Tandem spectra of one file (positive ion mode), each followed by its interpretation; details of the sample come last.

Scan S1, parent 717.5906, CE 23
strong (>30%): 184.0731 [C5H15NO4P+]
Assignment: C40H82N2O6P+; most likely C40H81N2O6P as [M+H]+. No structure assigned. Class: Sphingolipids. A better scan would help confirm this. Estimated probability 0.92. Retention time: 6.9 min.

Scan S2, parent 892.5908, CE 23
strong (>30%): 707.4673 766.5363 [C43H77NO8P+] 834.5193
medium (5-30%): 141.0059 [C5H3NO4+•] 174.8002 174.8344 261.7585 615.5371 [C43H69NO+•] 772.5710 [C39H83NO11P+] 833.6567
Assignment: Probably PI 35:1, C44H83O13P, as [M+CH3CN+H]+. This ion alone may not settle the call. Estimated probability 0.81. Retention time: 6.9 min.

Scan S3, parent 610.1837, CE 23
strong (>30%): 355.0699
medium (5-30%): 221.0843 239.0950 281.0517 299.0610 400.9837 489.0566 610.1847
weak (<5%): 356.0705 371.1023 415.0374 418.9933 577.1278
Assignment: Likely siloxane background ion. Estimated probability 0.95. Retention time: 6.9 min.

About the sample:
Sample origin: Homo sapiens
MS platform: Thermo Orbitrap Exploris 240
Study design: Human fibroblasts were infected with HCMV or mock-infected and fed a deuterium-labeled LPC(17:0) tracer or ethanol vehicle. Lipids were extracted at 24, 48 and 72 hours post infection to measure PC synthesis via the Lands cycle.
Sample metadata: time: 72 hours post infection; material: cultured fibroblast cells; treatment: mock infection; strain: HFF-hTERT fibroblasts; infection status: Uninfected
Data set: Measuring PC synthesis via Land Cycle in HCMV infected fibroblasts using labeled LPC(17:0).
